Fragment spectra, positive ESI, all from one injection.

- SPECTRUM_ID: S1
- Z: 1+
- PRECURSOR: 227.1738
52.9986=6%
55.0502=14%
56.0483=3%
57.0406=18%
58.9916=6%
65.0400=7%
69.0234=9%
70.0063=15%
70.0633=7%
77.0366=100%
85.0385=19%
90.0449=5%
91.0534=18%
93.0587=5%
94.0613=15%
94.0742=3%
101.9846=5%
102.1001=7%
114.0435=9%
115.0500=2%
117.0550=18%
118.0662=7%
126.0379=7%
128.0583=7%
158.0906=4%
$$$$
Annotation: Ion formula probably C12H23N2O2+. A better scan would help confirm this. Some main peaks are unassigned, so the spectrum may be mixed. Retention 1.5 min.

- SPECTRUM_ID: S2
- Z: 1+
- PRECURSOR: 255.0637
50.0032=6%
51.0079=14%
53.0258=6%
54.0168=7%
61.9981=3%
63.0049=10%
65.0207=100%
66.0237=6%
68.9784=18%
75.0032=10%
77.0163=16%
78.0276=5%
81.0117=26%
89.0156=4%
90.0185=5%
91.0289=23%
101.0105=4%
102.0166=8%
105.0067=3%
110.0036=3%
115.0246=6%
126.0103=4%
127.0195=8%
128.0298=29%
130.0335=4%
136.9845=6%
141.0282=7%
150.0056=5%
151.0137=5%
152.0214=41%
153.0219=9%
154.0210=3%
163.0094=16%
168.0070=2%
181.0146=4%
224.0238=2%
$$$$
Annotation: Ion formula probably C15H11O4+. A better scan would help confirm this. Some main peaks are unassigned, so the spectrum may be mixed. Retention 1.5 min.

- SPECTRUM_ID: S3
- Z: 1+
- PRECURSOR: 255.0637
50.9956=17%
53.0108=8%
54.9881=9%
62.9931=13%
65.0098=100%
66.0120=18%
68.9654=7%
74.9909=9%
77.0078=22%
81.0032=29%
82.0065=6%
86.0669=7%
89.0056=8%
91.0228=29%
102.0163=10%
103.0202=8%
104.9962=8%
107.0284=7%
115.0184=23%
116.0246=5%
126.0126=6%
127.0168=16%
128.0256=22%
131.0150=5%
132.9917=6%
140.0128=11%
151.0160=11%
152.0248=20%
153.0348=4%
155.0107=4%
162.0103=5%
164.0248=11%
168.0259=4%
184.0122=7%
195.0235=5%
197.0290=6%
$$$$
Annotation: Ion formula probably C15H11O4+. A better scan would help confirm this. Some main peaks are unassigned, so the spectrum may be mixed. Retention 1.5 min.

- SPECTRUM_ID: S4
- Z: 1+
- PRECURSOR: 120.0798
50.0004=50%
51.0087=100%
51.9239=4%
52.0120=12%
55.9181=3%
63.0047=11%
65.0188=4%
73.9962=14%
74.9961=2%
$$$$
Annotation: Ion formula probably C8H10N+. A better scan would help confirm this. (p = 0.75). Retention 1.6 min.

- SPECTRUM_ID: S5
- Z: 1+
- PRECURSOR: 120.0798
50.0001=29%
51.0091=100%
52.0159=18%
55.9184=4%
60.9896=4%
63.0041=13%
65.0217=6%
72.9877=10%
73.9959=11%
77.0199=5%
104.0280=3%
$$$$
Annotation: Ion formula probably C8H10N+. A better scan would help confirm this. (p = 0.76). Retention 1.6 min.

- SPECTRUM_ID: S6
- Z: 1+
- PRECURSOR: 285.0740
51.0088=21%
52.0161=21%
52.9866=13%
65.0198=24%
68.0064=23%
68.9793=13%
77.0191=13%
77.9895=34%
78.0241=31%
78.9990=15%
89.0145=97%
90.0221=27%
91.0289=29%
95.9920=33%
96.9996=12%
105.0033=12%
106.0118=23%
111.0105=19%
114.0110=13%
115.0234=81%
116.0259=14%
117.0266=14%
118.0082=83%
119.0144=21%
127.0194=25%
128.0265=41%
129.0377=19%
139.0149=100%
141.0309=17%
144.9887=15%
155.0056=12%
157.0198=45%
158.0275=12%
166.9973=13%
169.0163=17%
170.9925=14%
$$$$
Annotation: Ion formula C16H13O5+; adduct and structure open. A better scan would help confirm this. Some main peaks are unassigned, so the spectrum may be mixed. Retention 1.5 min.

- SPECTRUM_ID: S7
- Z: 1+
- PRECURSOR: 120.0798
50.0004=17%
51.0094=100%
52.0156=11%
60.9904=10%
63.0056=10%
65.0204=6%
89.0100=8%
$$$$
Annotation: Ion formula C8H10N+; adduct and structure open. A better scan would help confirm this. (p = 0.97). Retention 1.6 min.

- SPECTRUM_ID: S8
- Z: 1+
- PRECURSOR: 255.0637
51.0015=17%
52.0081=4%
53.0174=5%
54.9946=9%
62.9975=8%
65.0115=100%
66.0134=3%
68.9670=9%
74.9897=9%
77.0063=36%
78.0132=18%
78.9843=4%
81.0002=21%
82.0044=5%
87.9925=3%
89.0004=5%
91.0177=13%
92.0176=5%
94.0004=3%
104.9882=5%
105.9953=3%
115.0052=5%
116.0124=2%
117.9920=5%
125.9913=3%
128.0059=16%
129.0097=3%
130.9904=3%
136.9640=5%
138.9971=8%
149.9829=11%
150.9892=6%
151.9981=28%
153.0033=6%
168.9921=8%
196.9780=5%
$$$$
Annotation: Ion formula probably C15H11O4+. A better scan would help confirm this. Some main peaks are unassigned, so the spectrum may be mixed. Retention 1.5 min.

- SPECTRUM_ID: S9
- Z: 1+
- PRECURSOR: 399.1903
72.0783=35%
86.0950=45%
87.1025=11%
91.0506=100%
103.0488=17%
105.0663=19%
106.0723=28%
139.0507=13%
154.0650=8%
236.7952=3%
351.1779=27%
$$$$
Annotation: Fragments with one fitting formula: 103.0488 C3H7N2O2+, 86.0950 C5H12N+. Possible markers: 86.0950 (leucine or isoleucine immonium). Retention 1.7 min.

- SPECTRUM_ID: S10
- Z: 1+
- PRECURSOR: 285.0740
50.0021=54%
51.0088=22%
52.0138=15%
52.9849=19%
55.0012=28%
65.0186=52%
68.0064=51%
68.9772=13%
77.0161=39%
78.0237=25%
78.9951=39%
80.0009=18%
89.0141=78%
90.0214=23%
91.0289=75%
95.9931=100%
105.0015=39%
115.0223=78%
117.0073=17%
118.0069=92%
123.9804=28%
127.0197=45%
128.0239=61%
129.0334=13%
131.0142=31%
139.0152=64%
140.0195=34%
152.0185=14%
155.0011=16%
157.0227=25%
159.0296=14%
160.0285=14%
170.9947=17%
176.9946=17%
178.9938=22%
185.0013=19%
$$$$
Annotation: Ion formula C16H13O5+; adduct and structure open. A better scan would help confirm this. Some main peaks are unassigned, so the spectrum may be mixed. Retention 1.6 min.

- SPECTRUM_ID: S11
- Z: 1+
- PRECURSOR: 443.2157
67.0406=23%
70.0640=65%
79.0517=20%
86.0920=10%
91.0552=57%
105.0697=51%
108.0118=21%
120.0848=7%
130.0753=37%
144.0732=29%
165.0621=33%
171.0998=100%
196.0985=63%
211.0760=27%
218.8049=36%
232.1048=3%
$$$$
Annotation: Fragments with one fitting formula: 105.0697 C8H9+, 70.0640 C4H8N+. Possible markers: 70.0640 (proline immonium). Retention 1.6 min.

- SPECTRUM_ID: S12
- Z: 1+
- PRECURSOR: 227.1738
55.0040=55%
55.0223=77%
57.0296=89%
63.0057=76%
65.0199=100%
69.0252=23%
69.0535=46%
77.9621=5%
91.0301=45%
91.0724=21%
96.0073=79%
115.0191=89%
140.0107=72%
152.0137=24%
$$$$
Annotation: Ion formula probably C12H23N2O2+. A better scan would help confirm this. Some main peaks are unassigned, so the spectrum may be mixed. Retention 1.5 min.

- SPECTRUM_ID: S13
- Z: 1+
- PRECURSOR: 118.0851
50.0145=52%
51.0222=100% <C4H3+>
52.0305=4%
53.0375=4%
58.0643=16% <C3H8N+>
61.0057=6%
62.0125=9%
63.0204=25%
65.0405=7%
74.0165=5%
75.0173=4%
$$$$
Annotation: Ion formula probably C5H12NO2+. (p = 0.67). Retention 1.7 min.

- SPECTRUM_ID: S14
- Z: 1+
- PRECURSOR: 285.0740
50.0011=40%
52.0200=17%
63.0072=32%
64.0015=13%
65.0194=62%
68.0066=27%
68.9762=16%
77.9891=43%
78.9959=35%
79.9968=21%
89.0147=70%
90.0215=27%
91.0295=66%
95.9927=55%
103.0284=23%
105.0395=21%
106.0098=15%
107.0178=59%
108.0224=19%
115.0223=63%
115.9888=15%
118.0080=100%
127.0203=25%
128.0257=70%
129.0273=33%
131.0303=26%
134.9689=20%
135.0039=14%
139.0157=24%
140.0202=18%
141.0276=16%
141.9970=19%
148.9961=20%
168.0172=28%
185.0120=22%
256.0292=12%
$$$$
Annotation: Ion formula probably C16H13O5+. A better scan would help confirm this. Some main peaks are unassigned, so the spectrum may be mixed. Retention 1.6 min.

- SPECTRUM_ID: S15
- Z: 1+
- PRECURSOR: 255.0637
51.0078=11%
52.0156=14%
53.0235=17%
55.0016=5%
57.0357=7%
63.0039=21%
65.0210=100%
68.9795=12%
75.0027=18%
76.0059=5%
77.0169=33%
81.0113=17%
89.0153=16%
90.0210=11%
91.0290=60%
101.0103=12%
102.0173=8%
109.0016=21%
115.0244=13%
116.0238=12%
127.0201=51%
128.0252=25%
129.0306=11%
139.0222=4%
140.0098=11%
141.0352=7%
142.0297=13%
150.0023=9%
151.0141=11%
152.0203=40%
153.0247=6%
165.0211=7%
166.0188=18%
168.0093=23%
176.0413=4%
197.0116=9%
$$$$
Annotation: Ion formula probably C15H11O4+. A better scan would help confirm this. Some main peaks are unassigned, so the spectrum may be mixed. Retention 1.5 min.

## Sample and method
Sample origin: Antarctic bacteria
Mass spectrometer: Agilent QTOF
Preparation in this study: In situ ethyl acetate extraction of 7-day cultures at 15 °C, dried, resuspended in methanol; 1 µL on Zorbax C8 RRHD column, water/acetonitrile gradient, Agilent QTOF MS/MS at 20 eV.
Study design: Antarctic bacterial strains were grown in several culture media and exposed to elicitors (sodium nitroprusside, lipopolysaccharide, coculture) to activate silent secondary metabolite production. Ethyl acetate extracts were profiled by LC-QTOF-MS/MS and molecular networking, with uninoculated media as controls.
Medium: IMA
Project: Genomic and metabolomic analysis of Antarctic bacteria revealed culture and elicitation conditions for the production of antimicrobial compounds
Tags: Metabolome, Antarctic, Bacteria
